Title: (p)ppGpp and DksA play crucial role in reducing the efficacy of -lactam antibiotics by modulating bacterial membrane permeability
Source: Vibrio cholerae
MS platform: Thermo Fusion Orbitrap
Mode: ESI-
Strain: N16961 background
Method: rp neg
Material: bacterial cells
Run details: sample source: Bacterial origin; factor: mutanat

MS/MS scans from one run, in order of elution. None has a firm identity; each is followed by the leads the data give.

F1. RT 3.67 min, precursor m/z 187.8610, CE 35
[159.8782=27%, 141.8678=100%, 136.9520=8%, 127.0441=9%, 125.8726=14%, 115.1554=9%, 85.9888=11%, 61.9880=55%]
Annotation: Likely inorganic or metal-containing ion.

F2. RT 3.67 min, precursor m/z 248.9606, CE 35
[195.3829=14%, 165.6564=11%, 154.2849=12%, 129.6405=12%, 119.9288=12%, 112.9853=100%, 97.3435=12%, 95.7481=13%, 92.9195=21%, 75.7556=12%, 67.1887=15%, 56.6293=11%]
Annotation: Likely inorganic or metal-containing ion. A better scan would help confirm this.

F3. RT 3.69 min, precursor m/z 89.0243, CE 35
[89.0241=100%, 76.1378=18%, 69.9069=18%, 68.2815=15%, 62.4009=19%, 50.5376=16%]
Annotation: Tentative composition C3H5O3-. Possibly formed in the source.

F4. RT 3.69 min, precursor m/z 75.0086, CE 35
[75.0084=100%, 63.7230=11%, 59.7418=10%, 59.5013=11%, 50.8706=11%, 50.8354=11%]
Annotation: Composition C2H3O3-; not identified further. A better scan would help confirm this.

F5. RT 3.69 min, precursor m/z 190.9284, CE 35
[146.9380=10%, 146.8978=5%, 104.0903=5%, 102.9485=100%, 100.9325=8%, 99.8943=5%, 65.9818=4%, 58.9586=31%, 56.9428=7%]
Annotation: Likely inorganic or metal-containing ion.

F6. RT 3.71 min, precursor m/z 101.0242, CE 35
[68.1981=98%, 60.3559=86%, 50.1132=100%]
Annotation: Tentative composition C4H5O3-. Possibly formed in the source. Much of the strong signal is not assigned to this ion.

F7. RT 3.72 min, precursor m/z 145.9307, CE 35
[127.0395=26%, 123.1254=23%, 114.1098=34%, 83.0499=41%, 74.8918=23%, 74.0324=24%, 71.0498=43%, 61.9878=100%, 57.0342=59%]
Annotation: Likely inorganic or metal-containing ion. A better scan would help confirm this.

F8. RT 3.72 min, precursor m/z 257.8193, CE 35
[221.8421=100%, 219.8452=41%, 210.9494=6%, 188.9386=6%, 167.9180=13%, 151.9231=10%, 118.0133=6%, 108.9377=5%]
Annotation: Likely inorganic or metal-containing ion.

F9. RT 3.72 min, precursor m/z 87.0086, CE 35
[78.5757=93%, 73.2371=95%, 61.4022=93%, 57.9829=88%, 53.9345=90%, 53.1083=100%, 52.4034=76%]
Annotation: Tentative composition C3H3O3-. Possibly formed in the source. Much of the strong signal is not assigned to this ion.

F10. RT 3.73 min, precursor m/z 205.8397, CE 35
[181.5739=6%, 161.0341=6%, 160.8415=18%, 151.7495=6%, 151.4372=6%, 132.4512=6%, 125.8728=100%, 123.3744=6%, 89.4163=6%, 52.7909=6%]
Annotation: Likely inorganic or metal-containing ion. A better scan would help confirm this.

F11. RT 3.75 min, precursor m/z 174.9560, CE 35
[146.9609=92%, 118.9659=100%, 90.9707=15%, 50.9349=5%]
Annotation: Reads as calcium adduct ion (CaC3H3O6-).

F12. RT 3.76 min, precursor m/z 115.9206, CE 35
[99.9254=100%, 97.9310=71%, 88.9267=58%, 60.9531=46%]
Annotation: Likely inorganic or metal-containing ion.

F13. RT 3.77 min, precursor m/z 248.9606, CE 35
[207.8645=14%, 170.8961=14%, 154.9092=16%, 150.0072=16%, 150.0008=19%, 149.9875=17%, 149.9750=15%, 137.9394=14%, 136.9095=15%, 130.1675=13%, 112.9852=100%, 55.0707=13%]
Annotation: Likely inorganic or metal-containing ion.

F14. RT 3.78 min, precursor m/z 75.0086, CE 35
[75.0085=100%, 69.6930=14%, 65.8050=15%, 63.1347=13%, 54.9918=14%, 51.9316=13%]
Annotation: Composition C2H3O3-; not identified further. A better scan would help confirm this.

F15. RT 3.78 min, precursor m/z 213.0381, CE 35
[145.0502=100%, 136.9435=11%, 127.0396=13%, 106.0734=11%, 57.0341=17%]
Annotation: Likely formula C6H10O4 ([M-H+HCOONa]-, ion C7H10NaO6-). This ion alone may not settle the call.

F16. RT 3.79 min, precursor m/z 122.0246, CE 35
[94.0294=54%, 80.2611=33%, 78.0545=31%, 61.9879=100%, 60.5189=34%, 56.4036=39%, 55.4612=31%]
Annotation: Tentative composition C6H4NO2-. A better scan would help confirm this. Much of the strong signal is not assigned to this ion.

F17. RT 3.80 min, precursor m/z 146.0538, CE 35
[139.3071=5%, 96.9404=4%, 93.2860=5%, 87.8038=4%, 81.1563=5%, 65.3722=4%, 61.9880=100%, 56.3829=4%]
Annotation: Tentative composition C6H9O4-. The selected precursor is its M+1 isotope peak. The spectrum may be mixed.

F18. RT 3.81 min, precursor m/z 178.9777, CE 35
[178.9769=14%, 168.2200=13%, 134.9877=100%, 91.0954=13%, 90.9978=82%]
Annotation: Likely inorganic or metal-containing ion. A better scan would help confirm this.

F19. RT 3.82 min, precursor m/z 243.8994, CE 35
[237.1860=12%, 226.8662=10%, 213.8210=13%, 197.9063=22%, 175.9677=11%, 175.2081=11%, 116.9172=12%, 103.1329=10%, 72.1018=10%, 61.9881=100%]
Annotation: Likely inorganic or metal-containing ion. A better scan would help confirm this.

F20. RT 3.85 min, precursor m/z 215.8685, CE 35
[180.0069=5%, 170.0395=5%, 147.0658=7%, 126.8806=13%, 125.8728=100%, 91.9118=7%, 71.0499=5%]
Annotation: Likely inorganic or metal-containing ion.

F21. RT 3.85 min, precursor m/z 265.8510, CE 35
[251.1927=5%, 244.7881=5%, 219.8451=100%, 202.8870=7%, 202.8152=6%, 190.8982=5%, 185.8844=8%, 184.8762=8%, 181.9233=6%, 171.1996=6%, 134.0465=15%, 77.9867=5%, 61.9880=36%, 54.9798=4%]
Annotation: Likely inorganic or metal-containing ion.

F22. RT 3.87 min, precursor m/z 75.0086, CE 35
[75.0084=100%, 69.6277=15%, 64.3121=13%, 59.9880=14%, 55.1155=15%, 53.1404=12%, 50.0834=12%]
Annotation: Composition C2H3O3-; not identified further. A better scan would help confirm this.

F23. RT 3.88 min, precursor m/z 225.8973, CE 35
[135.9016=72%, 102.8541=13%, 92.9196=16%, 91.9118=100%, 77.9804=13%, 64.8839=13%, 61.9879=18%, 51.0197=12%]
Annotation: Likely inorganic or metal-containing ion.

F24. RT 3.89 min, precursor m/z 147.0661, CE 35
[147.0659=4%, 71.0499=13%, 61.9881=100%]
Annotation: Composition C6H11O4-; not identified further. Much of the strong signal is not assigned to this ion. The spectrum may be mixed.

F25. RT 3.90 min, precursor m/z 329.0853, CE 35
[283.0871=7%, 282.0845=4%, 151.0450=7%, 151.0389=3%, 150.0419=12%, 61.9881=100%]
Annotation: Not annotated.

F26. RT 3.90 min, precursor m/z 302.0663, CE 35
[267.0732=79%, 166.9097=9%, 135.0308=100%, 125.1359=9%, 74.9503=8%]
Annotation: Likely formula C10H13N5O4 ([M+Cl]-, ion C10H13ClN5O4-). This ion alone may not settle the call.

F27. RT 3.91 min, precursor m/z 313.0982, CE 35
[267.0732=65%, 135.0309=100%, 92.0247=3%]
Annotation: Tentative composition C11H14N5O6-. The selected precursor is its M+1 isotope peak.

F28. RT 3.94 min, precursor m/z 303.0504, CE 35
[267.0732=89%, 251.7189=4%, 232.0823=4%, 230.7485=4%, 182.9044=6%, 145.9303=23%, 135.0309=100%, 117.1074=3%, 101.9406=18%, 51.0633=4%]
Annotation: [M+Cl]- of C10H12N4O5, probably Inosine, O=c1nc[nH]c2c1ncn2C1OC(CO)C(O)C1O. Class: Purine nucleosides.
Ranked candidates for C10H12N4O5 [M+Cl]-: Inosine, O=c1nc[nH]c2c1ncn2C1OC(CO)C(O)C1O: 80%; O=c1[nH]cnc2ncn(C3OC(CO)C(O)C3O)c12: 4%; not listed: 16%

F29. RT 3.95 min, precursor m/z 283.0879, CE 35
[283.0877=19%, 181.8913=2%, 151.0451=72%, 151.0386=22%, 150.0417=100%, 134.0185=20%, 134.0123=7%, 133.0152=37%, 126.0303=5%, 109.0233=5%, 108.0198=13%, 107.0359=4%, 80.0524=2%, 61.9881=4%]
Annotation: Tentatively Guanosine, Nc1nc2c(ncn2C2OC(CO)C(O)C2O)c(=O)[nH]1 (C10H13N5O5, [M-H]-). The selected precursor is its M+1 isotope peak.
